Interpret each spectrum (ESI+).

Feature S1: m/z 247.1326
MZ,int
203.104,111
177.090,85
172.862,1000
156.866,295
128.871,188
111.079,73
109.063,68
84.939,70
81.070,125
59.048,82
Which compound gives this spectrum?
Ion formula probably C15H19O3+. Much of the strong signal is not assigned to this ion. It comes off at 519 s.

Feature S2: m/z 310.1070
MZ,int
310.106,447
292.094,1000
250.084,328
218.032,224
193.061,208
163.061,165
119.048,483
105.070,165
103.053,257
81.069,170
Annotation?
Ion formula probably C18H16NO4+. A better scan would help confirm this. It comes off at 521 s.

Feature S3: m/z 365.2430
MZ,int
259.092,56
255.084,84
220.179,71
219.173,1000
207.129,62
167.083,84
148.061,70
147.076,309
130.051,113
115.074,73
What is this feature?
Likely formula C20H32N2O4 ([M+H]+, ion C20H33N2O4+). It comes off at 523 s.

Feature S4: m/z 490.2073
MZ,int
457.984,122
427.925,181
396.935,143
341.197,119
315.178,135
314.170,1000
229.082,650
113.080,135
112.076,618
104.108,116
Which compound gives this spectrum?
Ion formula probably C25H32NO9+. It comes off at 527 s.
Annotated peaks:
- m/z 104.108 C5H14NO+
- m/z 112.076 C6H10NO+
- m/z 314.170 C16H26O6+•
- m/z 341.197 C21H27NO3+•

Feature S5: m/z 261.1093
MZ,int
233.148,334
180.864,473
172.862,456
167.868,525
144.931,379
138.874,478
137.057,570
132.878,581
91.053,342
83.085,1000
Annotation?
Ion formula probably C13H18NaO4+. Much of the strong signal is not assigned to this ion. It comes off at 528 s.

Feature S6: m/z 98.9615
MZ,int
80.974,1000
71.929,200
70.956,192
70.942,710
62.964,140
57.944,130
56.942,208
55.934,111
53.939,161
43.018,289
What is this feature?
Reads as inorganic or metal-containing ion. It comes off at 536 s.

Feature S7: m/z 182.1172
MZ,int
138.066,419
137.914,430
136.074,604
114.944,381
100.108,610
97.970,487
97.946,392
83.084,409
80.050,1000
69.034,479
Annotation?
Ion formula probably C10H16NO2+. Much of the strong signal is not assigned to this ion. It comes off at 536 s.

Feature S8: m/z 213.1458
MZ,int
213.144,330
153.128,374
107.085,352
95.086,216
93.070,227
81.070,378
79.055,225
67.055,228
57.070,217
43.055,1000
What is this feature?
By mass alone: 57.070 C4H9+, 43.055 C3H7+. No confident formula. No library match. It comes off at 537 s.

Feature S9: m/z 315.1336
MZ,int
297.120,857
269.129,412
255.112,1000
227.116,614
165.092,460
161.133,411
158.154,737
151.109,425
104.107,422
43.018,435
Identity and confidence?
Likely formula C17H18N2O4 ([M+H]+, ion C17H19N2O4+). It comes off at 546 s.

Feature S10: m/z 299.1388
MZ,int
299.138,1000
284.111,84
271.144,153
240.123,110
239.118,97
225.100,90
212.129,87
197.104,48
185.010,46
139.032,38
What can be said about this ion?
Likely formula C17H18N2O3 ([M+H]+, ion C17H19N2O3+). It comes off at 565 s.

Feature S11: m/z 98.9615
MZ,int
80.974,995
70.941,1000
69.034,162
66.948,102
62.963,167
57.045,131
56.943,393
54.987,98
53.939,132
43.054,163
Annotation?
Reads as inorganic or metal-containing ion. It comes off at 571 s.

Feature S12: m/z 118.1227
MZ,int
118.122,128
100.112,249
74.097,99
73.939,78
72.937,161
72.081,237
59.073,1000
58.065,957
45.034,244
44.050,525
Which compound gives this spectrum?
[M+H]+ of C6H15NO; a weak lead is N,N-Diethylethanolamine, CCN(CC)CCO or something close to it. Class: Organonitrogen compounds. It comes off at 571 s.
Structure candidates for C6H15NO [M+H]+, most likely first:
- N,N-Diethylethanolamine, CCN(CC)CCO, p=0.40
- none of these, p=0.60
Annotated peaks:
- m/z 44.050 C2H6N+ loss of C4H10O
- m/z 45.034 C2H5O+ loss of C4H11N
- m/z 58.065 C3H8N+ loss of C3H8O
- m/z 72.081 C4H10N+ loss of C2H6O
- m/z 74.097 C4H12N+ loss of C2H4O
- m/z 100.112 C6H14N+ loss of H2O
- m/z 118.122 C6H16NO+ (precursor)

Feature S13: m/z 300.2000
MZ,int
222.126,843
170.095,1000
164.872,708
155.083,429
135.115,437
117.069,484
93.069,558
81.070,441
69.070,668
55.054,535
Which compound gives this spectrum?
By mass alone: 93.069 C7H9+, 81.070 C6H9+, 69.070 C5H9+, 55.054 C4H7+. No confident formula. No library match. It comes off at 573 s.

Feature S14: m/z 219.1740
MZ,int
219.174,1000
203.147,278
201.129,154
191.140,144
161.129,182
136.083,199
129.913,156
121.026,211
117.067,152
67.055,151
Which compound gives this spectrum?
Ion formula probably C15H23O+. Much of the strong signal is not assigned to this ion. It comes off at 575 s.

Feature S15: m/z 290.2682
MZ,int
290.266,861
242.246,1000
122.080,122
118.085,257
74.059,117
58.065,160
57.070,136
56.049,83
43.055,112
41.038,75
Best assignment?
By mass alone: 74.059 C3H8NO+, 58.065 C3H8N+, 57.070 C4H9+, 56.049 C3H6N+, 41.038 C3H5+. Candidate ion formulas, none certain: C16H36NO3+, score 0.45. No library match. It comes off at 577 s.

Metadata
Sample origin: Homo sapiens
Instrument: 6545 Q-TOF LC/MS
Study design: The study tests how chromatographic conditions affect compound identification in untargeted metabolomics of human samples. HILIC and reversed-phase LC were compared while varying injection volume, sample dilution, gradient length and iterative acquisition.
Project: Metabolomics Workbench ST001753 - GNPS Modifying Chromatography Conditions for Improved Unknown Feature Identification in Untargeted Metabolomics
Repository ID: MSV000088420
